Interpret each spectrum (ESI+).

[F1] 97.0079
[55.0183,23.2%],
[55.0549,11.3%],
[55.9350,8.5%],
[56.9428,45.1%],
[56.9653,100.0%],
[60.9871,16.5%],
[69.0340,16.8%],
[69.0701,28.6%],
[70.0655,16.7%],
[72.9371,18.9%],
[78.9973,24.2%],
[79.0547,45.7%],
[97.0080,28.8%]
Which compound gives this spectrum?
No formula scored well. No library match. The spectrum may be mixed. Retention time: 18 s. Energy setting: 40.

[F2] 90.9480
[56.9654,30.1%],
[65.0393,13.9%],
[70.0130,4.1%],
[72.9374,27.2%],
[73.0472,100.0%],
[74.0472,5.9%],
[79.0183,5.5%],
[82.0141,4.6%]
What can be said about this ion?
Likely siloxane background ion. Estimated probability 0.95. The spectrum may be mixed. Retention time: 21 s. Energy setting: 40.

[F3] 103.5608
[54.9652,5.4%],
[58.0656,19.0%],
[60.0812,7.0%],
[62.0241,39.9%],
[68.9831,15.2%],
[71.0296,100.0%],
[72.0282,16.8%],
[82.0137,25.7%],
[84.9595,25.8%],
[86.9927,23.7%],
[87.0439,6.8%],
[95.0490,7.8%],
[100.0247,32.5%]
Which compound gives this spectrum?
No formula scored well. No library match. The spectrum may be mixed. Retention time: 22 s. Energy setting: 40.

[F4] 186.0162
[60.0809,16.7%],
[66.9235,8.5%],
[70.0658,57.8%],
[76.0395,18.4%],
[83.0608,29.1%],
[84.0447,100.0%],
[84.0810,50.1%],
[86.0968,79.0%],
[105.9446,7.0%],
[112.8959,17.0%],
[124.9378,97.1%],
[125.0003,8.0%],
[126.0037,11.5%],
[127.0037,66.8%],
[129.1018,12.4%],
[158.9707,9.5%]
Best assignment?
The ion is C5H9KNO4+. Another ion of the same compound would help confirm this. Retention time: 29 s. Energy setting: 40.

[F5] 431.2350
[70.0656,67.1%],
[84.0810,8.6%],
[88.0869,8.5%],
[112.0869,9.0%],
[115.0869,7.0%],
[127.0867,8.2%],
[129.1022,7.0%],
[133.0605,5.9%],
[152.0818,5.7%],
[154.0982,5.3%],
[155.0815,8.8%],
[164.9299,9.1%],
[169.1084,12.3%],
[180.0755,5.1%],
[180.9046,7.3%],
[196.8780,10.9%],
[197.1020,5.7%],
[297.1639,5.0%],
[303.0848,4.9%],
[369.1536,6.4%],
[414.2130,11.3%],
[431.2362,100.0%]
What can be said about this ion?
By mass alone: 169.1084 C7H13N4O+, 155.0815 C7H11N2O2+, 152.0818 C7H10N3O+, 129.1022 C6H13N2O+, 127.0867 C6H11N2O+, 115.0869 C5H11N2O+, 112.0869 C5H10N3+, 88.0869 C3H10N3+, 84.0810 C5H10N+, 70.0656 C4H8N+. Commonly read as 70.0656 (proline immonium), though other structures fit. No formula scored well. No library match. Retention time: 31 s. Energy setting: 40.

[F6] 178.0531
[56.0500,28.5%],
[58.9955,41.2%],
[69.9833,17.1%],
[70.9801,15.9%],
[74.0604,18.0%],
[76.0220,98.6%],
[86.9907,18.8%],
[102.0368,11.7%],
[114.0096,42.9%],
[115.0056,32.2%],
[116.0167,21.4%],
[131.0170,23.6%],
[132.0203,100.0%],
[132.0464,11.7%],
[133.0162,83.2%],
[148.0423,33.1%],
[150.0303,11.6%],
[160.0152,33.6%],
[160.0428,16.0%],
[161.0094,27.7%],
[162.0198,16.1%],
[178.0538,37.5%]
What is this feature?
Ion formula probably C6H12NO3S+. Retention time: 44 s. Energy setting: 40.

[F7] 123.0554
[77.0390,0.9%],
[78.0342,1.8%] [C5H4N+ (CH3NO lost)],
[79.0545,4.8%],
[80.0498,23.0%] [C5H6N+ (HNCO lost)],
[81.0533,1.1%],
[81.0700,2.0%],
[82.0142,4.0%],
[95.0494,4.3%],
[96.0443,5.9%] [C5H6NO+ (HCN lost)],
[100.0245,5.2%],
[101.0253,0.9%],
[105.0671,1.0%],
[106.0288,1.0%] [C6H4NO+ (NH3 lost)],
[106.0731,1.5%],
[123.0554,100.0%] [precursor]
Identity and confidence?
Likely Nicotinamide, NC(=O)c1cccnc1 (C6H6N2O, [M+H]+). Class: Pyridines and derivatives. Estimated probability 0.70. The spectrum may be mixed. Retention time: 135 s. Energy setting: 40.
Structure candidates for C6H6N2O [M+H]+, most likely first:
Nicotinamide, NC(=O)c1cccnc1: 0.70
not listed: 0.30

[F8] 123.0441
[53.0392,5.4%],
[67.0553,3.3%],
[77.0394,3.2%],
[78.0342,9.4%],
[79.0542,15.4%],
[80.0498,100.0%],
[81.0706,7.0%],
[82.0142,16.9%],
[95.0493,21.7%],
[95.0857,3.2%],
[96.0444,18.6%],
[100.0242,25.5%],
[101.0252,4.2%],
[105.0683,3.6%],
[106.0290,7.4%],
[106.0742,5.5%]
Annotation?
Ion C7H7O2+, likely [M+H]+ of C7H6O2; structure open. The spectrum may be mixed. Retention time: 136 s. Energy setting: 40.

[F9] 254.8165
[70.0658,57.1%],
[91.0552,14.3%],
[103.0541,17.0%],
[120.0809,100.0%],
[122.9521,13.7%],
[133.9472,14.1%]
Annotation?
No formula scored well. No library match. Retention time: 136 s. Energy setting: 40.

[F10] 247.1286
[69.0704,9.5%] [C5H9+ (C5H10N2O5 lost)],
[70.0292,9.8%] [C3H4NO+ (C7H15NO4 lost)],
[85.0401,4.8%] [C3H5N2O+ (C7H14O4 lost)],
[86.0968,100.0%] [C5H12N+ (C5H7NO5 lost)],
[87.1003,4.2%],
[88.0396,59.5%] [C3H6NO2+ (C7H13NO3 lost)],
[98.0238,4.4%] [C4H4NO2+ (C6H15NO3 lost)],
[110.0236,14.4%] [C5H4NO2+ (C5H15NO3 lost)],
[113.1073,11.2%] [C6H13N2+ (C4H6O5 lost)],
[124.0395,3.4%],
[132.1018,63.0%] [C6H14NO2+ (C4H5NO3 lost)],
[141.1020,27.9%] [C7H13N2O+ (C3H6O4 lost)],
[156.1022,5.8%] [C8H14NO2+ (C2H5NO3 lost)],
[166.0862,22.3%] [C9H12NO2+ (CH7NO3 lost)],
[183.1131,9.3%] [C9H15N2O2+ (CH2O2 + H2O lost)],
[184.0954,3.0%],
[187.1075,20.3%] [C8H15N2O3+ (C2H4O2 lost)],
[201.1230,57.8%] [C9H17N2O3+ (CH2O2 lost)],
[202.1263,4.9%],
[212.0913,27.3%] [C10H14NO4+ (H2O + NH3 lost)],
[229.1176,16.9%] [C10H17N2O4+ (H2O lost)],
[247.1284,34.0%] [precursor]
Best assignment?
Ion C10H19N2O5+, likely [M+H]+ of C10H18N2O5; structure open. Class: Carboxylic acids and derivatives. Estimated probability 0.98. Retention time: 146 s. Energy setting: 40.
Structure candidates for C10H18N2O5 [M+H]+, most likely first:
Asp-Ile, CCC(C)C(NC(=O)C(N)CC(=O)O)C(=O)O: 0.23
aspartylleucine, CC(C)CC(NC(=O)C(N)CC(=O)O)C(=O)O: 0.15
not listed: 0.62

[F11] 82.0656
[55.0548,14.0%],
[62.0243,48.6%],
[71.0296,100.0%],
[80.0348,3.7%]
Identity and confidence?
By mass alone: 55.0548 C4H7+. No formula scored well. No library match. The spectrum may be mixed. Retention time: 157 s. Energy setting: 40.

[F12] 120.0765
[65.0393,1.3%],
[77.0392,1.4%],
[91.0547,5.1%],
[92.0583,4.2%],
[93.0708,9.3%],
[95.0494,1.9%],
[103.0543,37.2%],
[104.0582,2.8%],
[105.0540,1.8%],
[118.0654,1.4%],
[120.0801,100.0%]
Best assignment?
No formula scored well. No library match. The spectrum may be mixed. Retention time: 163 s. Energy setting: 40.

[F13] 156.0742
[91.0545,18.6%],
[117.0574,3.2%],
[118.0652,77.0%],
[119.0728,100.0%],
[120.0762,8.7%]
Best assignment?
No formula scored well. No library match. The spectrum may be mixed. Retention time: 163 s. Energy setting: 40.

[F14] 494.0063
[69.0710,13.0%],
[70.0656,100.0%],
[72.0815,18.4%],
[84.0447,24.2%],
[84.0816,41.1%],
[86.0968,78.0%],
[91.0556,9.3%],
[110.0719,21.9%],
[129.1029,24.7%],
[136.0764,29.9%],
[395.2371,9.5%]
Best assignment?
By mass alone: 136.0764 C8H10NO+, 129.1029 C6H13N2O+, 86.0968 C5H12N+, 84.0447 C4H6NO+, 72.0815 C4H10N+, 70.0656 C4H8N+. Commonly read as 136.0764 (tyrosine immonium), 86.0968 (leucine or isoleucine immonium), 84.0447 (glutamate or glutamine fragment), though other structures fit. No formula scored well. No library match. The spectrum may be mixed. Retention time: 190 s. Energy setting: 40.

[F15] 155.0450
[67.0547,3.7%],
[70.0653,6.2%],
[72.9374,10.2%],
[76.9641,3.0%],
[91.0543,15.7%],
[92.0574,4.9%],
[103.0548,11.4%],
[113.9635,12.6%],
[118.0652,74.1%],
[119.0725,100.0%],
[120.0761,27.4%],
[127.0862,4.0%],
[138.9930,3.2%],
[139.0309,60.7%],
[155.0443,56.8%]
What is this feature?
The ion is C8H9ClN+. The selected precursor is its M+1 isotope peak. Estimated probability 0.97. The spectrum may be mixed. Retention time: 192 s. Energy setting: 40.

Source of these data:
Organism: Homo sapiens
Mass spectrometer: Thermo Q Exactive HF-X Orbitrap
Method: positive ion mode
Genotype: ESRP1 knockdown (shRNA)
Strain: SNU-668 Erastin-resistant
Material: gastric cancer cells
Sample: sample source: siESRP1_3
Data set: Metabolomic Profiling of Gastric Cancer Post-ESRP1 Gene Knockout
